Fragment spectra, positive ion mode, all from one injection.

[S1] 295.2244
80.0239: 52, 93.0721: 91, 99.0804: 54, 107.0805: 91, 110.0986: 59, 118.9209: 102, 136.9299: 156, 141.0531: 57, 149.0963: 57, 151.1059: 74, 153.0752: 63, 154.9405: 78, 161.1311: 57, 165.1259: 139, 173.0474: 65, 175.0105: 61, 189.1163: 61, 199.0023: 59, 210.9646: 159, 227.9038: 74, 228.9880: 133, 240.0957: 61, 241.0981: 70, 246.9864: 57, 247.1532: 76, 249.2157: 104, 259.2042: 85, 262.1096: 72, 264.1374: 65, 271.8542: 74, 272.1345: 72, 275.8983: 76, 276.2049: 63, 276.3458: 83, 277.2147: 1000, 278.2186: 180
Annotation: Ion C18H31O3+, likely [M+H]+ of C18H30O3; structure open. Estimated probability 0.83. Retention 475 s.
Peak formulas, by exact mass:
- 99.0804 C6H11O+ (loss of C12H20O2)
- 141.0531 C7H9O3+ (loss of C11H22)
- 149.0963 C10H13O+ (loss of C8H18O2)
- 161.1311 C12H17+ (loss of C6H14O3)
- 165.1259 C11H17O+ (loss of C7H14O2)
- 259.2042 C18H27O+ (loss of 2 H2O)
- 277.2147 C18H29O2+ (loss of H2O)

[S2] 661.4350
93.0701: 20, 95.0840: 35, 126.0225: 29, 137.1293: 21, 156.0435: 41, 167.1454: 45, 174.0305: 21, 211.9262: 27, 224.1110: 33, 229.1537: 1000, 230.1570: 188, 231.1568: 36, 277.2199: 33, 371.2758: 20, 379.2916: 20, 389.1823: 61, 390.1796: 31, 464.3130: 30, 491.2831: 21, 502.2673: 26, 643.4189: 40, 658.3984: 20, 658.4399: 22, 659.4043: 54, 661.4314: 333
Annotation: Tentative composition C36H61N4O5S+. This scan alone may not settle the call. Estimated probability 0.73. Retention 478 s.
Peak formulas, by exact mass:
- 229.1537 C11H21N2O3+
- 661.4314 precursor

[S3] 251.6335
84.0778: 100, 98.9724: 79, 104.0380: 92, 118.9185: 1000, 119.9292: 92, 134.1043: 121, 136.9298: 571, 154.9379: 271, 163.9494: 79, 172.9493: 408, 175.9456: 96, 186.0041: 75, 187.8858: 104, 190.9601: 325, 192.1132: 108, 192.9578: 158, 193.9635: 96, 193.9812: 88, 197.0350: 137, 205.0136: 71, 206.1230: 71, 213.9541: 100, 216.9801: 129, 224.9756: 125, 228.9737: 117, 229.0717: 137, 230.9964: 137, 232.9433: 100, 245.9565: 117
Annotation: Reads as inorganic or metal-containing ion. This scan alone may not settle the call. Estimated probability 0.73. Retention 478 s.

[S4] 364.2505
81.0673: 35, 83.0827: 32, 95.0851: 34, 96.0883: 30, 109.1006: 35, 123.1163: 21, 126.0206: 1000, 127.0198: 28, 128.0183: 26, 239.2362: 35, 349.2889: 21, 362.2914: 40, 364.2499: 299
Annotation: Tentatively Tau-C16:0, CCCCCCCCCCCCCCCC(=O)NCCS(=O)(=O)O or a related isomer (C18H37NO4S, [M+H]+). Class: Fatty Acyls. Estimated probability 0.64. Retention 479 s.
Candidates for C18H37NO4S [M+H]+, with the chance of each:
- Tau-C16:0, CCCCCCCCCCCCCCCC(=O)NCCS(=O)(=O)O (64%)
- something else (36%)
Peak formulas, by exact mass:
- 126.0206 C2H8NO3S+
- 364.2499 precursor

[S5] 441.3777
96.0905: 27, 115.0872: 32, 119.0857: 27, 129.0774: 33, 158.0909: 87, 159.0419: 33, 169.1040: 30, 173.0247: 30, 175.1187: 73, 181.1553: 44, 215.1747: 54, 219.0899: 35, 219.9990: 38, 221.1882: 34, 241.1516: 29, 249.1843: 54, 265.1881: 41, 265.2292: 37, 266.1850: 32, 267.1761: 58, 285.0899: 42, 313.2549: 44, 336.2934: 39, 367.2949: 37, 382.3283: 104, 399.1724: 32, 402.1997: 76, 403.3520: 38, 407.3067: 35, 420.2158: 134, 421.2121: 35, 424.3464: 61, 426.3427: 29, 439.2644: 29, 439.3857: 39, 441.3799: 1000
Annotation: The ion is C24H49N4O3+. This scan alone may not settle the call. Retention 481 s.

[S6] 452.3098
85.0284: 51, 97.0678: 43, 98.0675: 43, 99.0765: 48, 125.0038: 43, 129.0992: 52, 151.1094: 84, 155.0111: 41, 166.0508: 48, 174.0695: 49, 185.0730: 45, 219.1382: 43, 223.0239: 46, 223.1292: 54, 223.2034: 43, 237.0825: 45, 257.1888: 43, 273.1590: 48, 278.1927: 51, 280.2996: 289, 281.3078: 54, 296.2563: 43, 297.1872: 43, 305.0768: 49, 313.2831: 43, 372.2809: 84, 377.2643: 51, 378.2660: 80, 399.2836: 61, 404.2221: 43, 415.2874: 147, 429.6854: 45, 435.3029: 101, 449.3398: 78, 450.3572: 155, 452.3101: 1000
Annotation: Tentative composition C22H47NO6P+. This scan alone may not settle the call. Retention 482 s.

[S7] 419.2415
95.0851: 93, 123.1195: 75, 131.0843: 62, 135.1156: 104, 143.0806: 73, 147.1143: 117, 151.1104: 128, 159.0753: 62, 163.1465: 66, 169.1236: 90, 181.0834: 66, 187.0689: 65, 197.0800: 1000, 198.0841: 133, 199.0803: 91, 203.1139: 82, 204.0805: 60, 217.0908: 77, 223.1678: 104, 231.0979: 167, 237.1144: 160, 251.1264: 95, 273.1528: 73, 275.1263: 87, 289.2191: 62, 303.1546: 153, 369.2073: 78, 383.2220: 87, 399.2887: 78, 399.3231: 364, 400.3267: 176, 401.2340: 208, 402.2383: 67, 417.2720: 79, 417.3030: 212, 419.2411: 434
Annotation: Tentative composition C24H35O6+. Estimated probability 0.56. Retention 484 s.
Candidates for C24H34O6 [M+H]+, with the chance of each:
- CJ-13, COc1cc(OC)c2c(c1)C(CCCCCCC1CCC3(CCC(C)O3)O1)OC2=O (14%)
- something else (86%)
Peak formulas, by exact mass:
- 95.0851 C7H11+
- 131.0843 C10H11+
- 135.1156 C10H15+
- 147.1143 C11H15+
- 151.1104 C10H15O+
- 163.1465 C12H19+
- 181.0834 C10H13O3+
- 197.0800 C10H13O4+
- 223.1678 C14H23O2+ (loss of C10H12O4)
- 231.0979 C14H15O3+ (loss of C10H20O3)
- 251.1264 C14H19O4+ (loss of C10H16O2)
- 275.1263 C16H19O4+ (loss of C8H16O2)
- 303.1546 C18H23O4+ (loss of C6H12O2)
- 383.2220 C24H31O4+ (loss of 2 H2O)
- 419.2411 precursor

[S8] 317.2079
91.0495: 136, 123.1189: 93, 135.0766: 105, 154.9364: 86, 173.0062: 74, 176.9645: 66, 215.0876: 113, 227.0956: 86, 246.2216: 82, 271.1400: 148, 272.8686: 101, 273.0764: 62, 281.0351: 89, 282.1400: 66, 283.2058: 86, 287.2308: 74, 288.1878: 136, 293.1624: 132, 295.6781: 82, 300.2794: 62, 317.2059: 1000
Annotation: Tentative composition C20H29O3+. This scan alone may not settle the call. Retention 484 s.

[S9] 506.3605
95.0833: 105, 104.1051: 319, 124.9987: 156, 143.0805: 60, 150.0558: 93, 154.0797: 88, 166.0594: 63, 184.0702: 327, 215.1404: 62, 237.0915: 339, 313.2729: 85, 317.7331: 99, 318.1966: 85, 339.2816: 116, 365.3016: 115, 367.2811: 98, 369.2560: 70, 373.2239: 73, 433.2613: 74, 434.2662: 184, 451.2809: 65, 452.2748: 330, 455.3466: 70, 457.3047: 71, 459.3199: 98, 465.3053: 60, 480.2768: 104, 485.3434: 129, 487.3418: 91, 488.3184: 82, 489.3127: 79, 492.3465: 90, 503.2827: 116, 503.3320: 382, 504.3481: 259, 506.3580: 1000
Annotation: The ion is C26H53NO6P+. This scan alone may not settle the call. Retention 485 s.

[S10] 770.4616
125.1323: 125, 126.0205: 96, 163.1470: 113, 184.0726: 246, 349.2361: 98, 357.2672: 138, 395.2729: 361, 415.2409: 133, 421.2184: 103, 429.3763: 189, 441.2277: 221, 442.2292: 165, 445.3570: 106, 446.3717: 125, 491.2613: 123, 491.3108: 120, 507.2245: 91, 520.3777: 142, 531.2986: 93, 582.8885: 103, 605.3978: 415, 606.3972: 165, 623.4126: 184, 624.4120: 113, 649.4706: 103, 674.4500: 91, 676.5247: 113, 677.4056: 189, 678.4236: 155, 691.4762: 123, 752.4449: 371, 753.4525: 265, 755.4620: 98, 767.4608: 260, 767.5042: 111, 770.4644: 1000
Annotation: Precursor loses H2O to 752.4449. Fragments with one fitting formula: 125.1323 C9H17+. Retention 485 s.

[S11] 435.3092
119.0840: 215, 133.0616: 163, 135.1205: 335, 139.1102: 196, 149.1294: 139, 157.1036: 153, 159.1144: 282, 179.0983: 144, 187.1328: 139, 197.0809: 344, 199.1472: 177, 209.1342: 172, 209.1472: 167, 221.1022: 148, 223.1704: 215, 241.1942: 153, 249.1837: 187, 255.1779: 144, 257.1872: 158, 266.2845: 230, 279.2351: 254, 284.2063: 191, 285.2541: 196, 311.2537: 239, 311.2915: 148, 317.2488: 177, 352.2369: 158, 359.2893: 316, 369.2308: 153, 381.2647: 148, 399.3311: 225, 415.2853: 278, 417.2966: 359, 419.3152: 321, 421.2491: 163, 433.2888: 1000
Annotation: Tentative composition C26H43O5+. Retention 485 s.

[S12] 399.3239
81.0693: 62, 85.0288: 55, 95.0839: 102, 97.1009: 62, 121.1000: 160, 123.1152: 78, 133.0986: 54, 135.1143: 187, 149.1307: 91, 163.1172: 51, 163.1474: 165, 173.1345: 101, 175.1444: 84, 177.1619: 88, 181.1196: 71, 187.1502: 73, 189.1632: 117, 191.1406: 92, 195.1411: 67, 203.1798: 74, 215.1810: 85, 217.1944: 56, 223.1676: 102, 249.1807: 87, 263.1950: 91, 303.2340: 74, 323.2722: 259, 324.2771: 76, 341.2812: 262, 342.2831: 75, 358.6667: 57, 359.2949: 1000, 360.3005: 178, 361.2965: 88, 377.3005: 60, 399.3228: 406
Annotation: Tentative composition C27H43O2+. Estimated probability 0.59. Retention 486 s.
Peak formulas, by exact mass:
- 81.0693 C6H9+
- 85.0288 C4H5O2+
- 95.0839 C7H11+
- 97.1009 C7H13+
- 121.1000 C9H13+
- 123.1152 C9H15+
- 135.1143 C10H15+
- 149.1307 C11H17+
- 163.1474 C12H19+
- 177.1619 C13H21+
- 181.1196 C11H17O2+
- 189.1632 C14H21+
- 191.1406 C13H19O+
- 203.1798 C15H23+ (loss of C12H20O2)
- 217.1944 C16H25+ (loss of C11H18O2)
- 223.1676 C14H23O2+ (loss of C13H20)
- 249.1807 C16H25O2+ (loss of C11H18)
- 323.2722 C24H35+ (loss of C3H8O2)
- 341.2812 C24H37O+ (loss of C3H6O)
- 359.2949 C24H39O2+ (loss of C3H4)
- 399.3228 precursor

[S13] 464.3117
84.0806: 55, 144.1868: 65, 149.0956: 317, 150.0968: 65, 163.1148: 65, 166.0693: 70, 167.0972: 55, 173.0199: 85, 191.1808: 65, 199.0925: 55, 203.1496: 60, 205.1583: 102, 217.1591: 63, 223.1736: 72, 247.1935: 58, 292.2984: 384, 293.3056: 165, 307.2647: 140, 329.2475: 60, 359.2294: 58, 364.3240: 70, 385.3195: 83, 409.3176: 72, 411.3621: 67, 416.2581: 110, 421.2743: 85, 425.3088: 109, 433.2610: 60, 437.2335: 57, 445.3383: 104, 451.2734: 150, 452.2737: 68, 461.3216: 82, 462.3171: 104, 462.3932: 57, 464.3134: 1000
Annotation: Tentative composition C23H47NO6P+. This scan alone may not settle the call. Retention 487 s.

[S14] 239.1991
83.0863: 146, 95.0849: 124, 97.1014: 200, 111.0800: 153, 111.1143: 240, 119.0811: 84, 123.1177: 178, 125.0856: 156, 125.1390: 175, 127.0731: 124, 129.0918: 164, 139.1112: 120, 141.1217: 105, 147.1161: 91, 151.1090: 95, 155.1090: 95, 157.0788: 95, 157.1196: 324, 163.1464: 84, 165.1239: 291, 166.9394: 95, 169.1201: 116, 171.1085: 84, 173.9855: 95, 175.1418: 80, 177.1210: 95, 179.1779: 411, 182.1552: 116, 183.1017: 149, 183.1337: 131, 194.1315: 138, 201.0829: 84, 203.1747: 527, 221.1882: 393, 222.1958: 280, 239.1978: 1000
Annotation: Tentative composition C15H27O2+. Retention 488 s.

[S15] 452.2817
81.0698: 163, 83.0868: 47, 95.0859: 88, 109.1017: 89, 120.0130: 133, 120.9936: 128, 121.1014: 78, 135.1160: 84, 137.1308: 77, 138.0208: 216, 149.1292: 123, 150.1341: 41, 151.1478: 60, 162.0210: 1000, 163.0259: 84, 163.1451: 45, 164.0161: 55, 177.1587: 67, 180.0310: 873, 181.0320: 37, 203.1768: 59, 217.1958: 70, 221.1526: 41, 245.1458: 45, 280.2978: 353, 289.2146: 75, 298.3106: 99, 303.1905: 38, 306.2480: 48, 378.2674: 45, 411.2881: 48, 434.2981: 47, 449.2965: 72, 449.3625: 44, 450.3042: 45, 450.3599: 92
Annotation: Tentatively CC(=O)NC(CS(=O)CC=C(C)CCC=C(C)CCC=C(C)CCC=C(C)C)C(=O)O (C25H41NO4S, [M+H]+). Estimated probability 0.53. Retention 489 s.
Candidates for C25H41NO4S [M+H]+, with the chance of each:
- CC(=O)NC(CS(=O)CC=C(C)CCC=C(C)CCC=C(C)CCC=C(C)C)C(=O)O (53%)
- something else (47%)
Peak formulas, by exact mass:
- 81.0698 C6H9+
- 95.0859 C7H11+
- 109.1017 C8H13+
- 120.9936 C3H5O3S+
- 121.1014 C9H13+
- 135.1160 C10H15+
- 137.1308 C10H17+
- 138.0208 C3H8NO3S+
- 151.1478 C11H19+
- 162.0210 C5H8NO3S+
- 164.0161 C8H6NOS+
- 180.0310 C5H10NO4S+
- 203.1768 C15H23+
- 217.1958 C13H29S+
- 221.1526 C14H21O2+
- 280.2978 C19H38N+ (loss of C6H4O4S)
- 289.2146 C19H29O2+ (loss of C6H13NO2S)

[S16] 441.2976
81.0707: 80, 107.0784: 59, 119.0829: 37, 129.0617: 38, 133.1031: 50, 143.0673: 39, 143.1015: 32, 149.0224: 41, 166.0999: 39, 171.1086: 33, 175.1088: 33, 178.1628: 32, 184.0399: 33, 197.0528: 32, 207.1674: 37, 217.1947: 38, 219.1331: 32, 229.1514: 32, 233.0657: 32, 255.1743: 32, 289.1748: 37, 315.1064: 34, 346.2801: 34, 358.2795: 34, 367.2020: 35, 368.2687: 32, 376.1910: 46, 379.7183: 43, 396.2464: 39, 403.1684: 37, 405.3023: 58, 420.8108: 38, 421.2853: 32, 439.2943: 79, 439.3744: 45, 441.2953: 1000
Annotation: Tentative composition C26H42NaO4+. This ion alone may not settle the call. Retention 489 s.

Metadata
Organism: Mus musculus
MS platform: maXis
Preparation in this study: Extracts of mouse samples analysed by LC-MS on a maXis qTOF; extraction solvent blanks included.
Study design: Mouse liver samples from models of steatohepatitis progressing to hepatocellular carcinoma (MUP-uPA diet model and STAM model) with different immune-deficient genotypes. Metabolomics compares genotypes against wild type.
Genotype: wild type
Model: MUP-uPA
Data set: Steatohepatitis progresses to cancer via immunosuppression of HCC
Tags: HCC, NAFLD, NASH
